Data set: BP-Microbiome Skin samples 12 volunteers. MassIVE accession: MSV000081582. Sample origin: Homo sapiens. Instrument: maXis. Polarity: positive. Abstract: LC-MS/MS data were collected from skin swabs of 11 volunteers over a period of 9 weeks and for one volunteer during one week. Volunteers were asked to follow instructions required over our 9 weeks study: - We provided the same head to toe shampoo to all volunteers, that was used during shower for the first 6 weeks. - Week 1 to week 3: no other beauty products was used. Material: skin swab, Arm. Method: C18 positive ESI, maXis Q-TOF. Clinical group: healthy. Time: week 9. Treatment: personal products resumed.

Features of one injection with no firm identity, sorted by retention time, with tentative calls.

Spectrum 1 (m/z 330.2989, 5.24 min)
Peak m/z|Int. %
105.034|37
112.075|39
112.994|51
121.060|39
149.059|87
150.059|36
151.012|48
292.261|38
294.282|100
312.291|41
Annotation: Tentative composition C19H40NO3+. A better scan would help confirm this. Much of the strong signal is not assigned to this ion.

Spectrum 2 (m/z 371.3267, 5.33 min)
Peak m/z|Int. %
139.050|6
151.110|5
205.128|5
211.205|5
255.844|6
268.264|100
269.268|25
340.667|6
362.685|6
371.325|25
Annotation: Tentative composition C21H43N2O3+. A better scan would help confirm this. (p = 0.82).
Annotated peaks: m/z 371.325 C21H43N2O3+ (precursor); m/z 268.264 C17H34NO+; m/z 211.205 C14H27O+; m/z 151.110 C10H15O+

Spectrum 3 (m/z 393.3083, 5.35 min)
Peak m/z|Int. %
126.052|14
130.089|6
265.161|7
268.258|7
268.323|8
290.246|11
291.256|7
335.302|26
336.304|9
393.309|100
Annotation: Tentative composition C21H42N2NaO3+. This ion alone may not settle the call.

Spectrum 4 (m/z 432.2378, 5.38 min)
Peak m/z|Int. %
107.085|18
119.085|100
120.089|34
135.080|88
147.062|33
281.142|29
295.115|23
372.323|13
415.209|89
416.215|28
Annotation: Ion formula C24H34NO6+; adduct and structure open. A better scan would help confirm this. (p = 0.93).
Annotated peaks: m/z 415.209 C24H31O6+ (NH3 lost); m/z 295.115 C15H19O6+; m/z 135.080 C9H11O+; m/z 119.085 C9H11+; m/z 107.085 C8H11+

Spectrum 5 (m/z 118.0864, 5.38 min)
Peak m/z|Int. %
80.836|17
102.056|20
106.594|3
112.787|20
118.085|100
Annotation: Ion formula C5H12NO2+; adduct and structure open. A better scan would help confirm this.

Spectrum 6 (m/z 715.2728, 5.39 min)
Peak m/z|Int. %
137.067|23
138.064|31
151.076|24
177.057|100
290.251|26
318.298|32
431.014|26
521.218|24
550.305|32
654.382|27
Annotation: Ion formula C40H43O12+; adduct and structure open. A better scan would help confirm this. Much of the strong signal is not assigned to this ion.

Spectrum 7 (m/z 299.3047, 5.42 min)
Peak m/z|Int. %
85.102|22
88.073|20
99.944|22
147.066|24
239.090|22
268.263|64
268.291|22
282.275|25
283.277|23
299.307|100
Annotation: Tentative composition C18H39N2O+. A better scan would help confirm this.

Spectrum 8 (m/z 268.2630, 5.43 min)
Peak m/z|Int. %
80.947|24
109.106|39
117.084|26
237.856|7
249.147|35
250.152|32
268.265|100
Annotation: Tentative composition C17H34NO+. A better scan would help confirm this.

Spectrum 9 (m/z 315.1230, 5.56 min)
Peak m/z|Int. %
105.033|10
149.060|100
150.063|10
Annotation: Likely Diethylene glycol dibenzoate, O=C(OCCOCCOC(=O)c1ccccc1)c1ccccc1 (C18H18O5, [M+H]+). A better scan would help confirm this. (p = 0.87).
Structure candidates for C18H18O5 [M+H]+, most likely first: Diethylene glycol dibenzoate, O=C(OCCOCCOC(=O)c1ccccc1)c1ccccc1 0.87; something else 0.13
Annotated peaks: m/z 149.060 C9H9O2+ (*CCOC(=O)c1ccccc1); m/z 105.033 C7H5O+ benzoyl

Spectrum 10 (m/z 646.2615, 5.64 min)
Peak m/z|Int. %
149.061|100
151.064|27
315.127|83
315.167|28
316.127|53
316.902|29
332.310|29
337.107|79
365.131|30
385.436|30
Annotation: Tentative composition C36H40NO10+. This ion alone may not settle the call. (p = 0.64).
Annotated peaks: m/z 337.107 C20H17O5+; m/z 315.127 C11H23O10+

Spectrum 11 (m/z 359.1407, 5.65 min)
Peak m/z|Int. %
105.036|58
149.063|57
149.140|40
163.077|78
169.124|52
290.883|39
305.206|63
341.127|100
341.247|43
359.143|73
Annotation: Small ions: 149.140 C5H17N4O+.

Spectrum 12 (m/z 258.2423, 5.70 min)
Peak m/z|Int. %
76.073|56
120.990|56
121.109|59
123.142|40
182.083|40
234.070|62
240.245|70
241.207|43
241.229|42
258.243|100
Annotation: Ion formula C15H32NO2+; adduct and structure open. A better scan would help confirm this. Much of the strong signal is not assigned to this ion.

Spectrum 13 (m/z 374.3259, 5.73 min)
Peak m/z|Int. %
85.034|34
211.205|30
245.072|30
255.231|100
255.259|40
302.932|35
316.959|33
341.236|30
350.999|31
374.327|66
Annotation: Tentative composition C21H44NO4+. A better scan would help confirm this. Much of the strong signal is not assigned to this ion.

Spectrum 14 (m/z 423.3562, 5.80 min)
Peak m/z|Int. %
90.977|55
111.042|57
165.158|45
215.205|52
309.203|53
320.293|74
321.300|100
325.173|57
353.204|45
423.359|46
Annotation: Tentative composition C25H47N2O3+. A better scan would help confirm this. Much of the strong signal is not assigned to this ion.

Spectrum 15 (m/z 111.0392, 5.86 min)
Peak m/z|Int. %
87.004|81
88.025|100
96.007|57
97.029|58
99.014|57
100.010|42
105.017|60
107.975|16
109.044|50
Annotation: Not annotated.

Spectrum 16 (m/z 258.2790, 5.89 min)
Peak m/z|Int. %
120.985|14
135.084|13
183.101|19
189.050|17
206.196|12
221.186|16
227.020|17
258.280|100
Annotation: Tentative composition C16H36NO+. A better scan would help confirm this.

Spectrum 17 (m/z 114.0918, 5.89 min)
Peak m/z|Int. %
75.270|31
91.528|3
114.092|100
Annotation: Tentative composition C6H12NO+. A better scan would help confirm this.

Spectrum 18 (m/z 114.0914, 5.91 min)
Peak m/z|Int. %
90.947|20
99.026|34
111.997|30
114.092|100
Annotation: Tentative composition C6H12NO+.

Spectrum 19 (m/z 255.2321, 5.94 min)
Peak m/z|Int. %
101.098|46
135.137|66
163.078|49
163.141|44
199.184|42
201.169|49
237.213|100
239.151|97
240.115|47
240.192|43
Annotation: Tentative composition C16H31O2+. A better scan would help confirm this. Much of the strong signal is not assigned to this ion.

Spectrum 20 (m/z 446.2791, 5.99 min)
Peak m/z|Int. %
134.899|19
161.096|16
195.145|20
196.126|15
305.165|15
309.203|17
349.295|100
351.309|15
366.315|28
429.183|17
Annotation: Tentative composition C19H44NO8S+. A better scan would help confirm this.

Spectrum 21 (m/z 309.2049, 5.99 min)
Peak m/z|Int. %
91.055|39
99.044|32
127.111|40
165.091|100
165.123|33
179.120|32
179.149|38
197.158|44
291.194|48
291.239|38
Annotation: Tentative composition C18H29O4+. A better scan would help confirm this. Much of the strong signal is not assigned to this ion.

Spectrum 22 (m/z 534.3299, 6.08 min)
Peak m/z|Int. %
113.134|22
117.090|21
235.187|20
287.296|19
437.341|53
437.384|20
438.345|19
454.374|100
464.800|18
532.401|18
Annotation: Tentative composition C23H52NO10S+. A better scan would help confirm this.

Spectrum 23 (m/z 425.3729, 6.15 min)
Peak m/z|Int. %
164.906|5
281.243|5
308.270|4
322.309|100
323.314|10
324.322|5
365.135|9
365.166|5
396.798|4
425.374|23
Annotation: Tentative composition C25H49N2O3+. (p = 0.57).
Structure candidates, most likely first: CCCCCCCCC=CCCCCCCCC(=O)NCCC[N+](C)(C)CC(=O)[O-] as [M+H]+ 0.38; CCCCCCCCC=CCCCCCCCC(=O)NCCC[N+](C)(C)CC(=O)O as [M]+ 0.03; something else 0.59
Annotated peaks: m/z 425.374 C25H49N2O3+ (precursor); m/z 322.309 C21H40NO+

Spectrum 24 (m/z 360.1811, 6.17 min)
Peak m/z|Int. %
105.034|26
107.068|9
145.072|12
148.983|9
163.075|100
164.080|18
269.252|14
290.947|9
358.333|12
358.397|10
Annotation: C20H26NO5+; most likely C20H25NO5 as [M+H]+. No structure assigned. (p = 0.77).
Annotated peaks: m/z 163.075 C10H11O2+; m/z 105.034 C7H5O+

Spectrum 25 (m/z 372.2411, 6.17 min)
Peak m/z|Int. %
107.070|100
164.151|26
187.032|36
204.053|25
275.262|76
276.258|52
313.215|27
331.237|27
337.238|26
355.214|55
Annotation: Ion formula C16H38NO6S+; adduct and structure open. A better scan would help confirm this. Much of the strong signal is not assigned to this ion.

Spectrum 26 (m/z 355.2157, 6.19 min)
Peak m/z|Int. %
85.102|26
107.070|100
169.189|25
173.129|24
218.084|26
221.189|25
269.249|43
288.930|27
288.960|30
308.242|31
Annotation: Tentative composition C16H35O6S+. A better scan would help confirm this. Much of the strong signal is not assigned to this ion.

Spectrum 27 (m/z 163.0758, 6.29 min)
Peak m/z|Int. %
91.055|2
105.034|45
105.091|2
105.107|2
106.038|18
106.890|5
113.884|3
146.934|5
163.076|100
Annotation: C10H11O2+; most likely C10H10O2 as [M+H]+. No structure assigned. (p = 0.88).
Structure candidates for C10H10O2 [M+H]+, most likely first: Benzoylacetone, CC(=O)CC(=O)c1ccccc1 0.30; Allyl benzoate, C=CCOC(=O)c1ccccc1 0.12; 1-(7-methoxycyclohepta-1,3,4,6-tetraen-1-yl)ethanone, COC1=CC=C=CC=C1C(C)=O 0.08; something else 0.50
Annotated peaks: m/z 163.076 C10H11O2+ (precursor); m/z 105.034 C7H5O+ (C3H6O lost); m/z 91.055 C7H7+ (C3H4O2 lost)

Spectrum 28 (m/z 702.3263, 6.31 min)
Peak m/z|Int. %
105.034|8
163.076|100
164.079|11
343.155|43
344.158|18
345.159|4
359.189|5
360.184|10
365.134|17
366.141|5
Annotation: C40H48NO10+; most likely C20H22O5 as [2M+NH4]+. No structure assigned. This ion alone may not settle the call. (p = 0.77).
Annotated peaks: m/z 366.141 C14H24NO10+; m/z 365.134 C29H17+; m/z 360.184 C13H30NO10+; m/z 359.189 C14H31O10+; m/z 343.155 C20H23O5+; m/z 163.076 C10H11O2+; m/z 105.034 C7H5O+

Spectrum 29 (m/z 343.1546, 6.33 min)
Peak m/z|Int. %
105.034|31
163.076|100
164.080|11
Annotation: Tentatively Di(propylene glycol) dibenzoate, CC(COCC(C)OC(=O)c1ccccc1)OC(=O)c1ccccc1 (C20H22O5, [M+H]+). A better scan would help confirm this. (p = 0.56).
Structure candidates for C20H22O5 [M+H]+, most likely first: Di(propylene glycol) dibenzoate, CC(COCC(C)OC(=O)c1ccccc1)OC(=O)c1ccccc1 0.56; 2-(2-benzoyloxypropoxy)propyl benzoate, CC(COC(=O)c1ccccc1)OCC(C)OC(=O)c1ccccc1 0.06; 3-(3-benzoyloxypropoxy)propyl benzoate, O=C(OCCCOCCCOC(=O)c1ccccc1)c1ccccc1 0.05; something else 0.33
Annotated peaks: m/z 163.076 C10H11O2+; m/z 105.034 C7H5O+

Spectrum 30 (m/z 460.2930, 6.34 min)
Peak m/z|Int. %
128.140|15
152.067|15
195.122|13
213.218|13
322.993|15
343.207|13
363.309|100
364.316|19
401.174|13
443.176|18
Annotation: Ion formula C20H46NO8S+; adduct and structure open. A better scan would help confirm this.

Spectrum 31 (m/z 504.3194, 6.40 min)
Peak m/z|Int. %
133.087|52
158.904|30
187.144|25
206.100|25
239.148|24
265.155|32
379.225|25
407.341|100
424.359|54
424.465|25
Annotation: Tentative composition C22H50NO9S+. A better scan would help confirm this. Much of the strong signal is not assigned to this ion.

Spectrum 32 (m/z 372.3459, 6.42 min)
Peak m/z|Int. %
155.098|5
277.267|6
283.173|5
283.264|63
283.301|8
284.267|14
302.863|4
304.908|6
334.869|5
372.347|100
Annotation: Tentative composition C22H46NO3+. A better scan would help confirm this. (p = 0.82).
Annotated peaks: m/z 372.347 C22H46NO3+ (precursor); m/z 283.301 C19H39O+ (C3H7NO2 lost); m/z 283.264 C18H35O2+ (C4H11NO lost)

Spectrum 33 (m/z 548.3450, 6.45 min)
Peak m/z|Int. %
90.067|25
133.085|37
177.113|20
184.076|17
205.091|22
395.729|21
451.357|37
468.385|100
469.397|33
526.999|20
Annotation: Tentative composition C24H54NO10S+. A better scan would help confirm this. Much of the strong signal is not assigned to this ion.

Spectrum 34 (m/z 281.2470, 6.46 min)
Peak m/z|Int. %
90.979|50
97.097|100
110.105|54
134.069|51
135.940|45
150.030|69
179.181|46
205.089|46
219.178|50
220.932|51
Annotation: Ion formula C18H33O2+; adduct and structure open. A better scan would help confirm this. Much of the strong signal is not assigned to this ion.
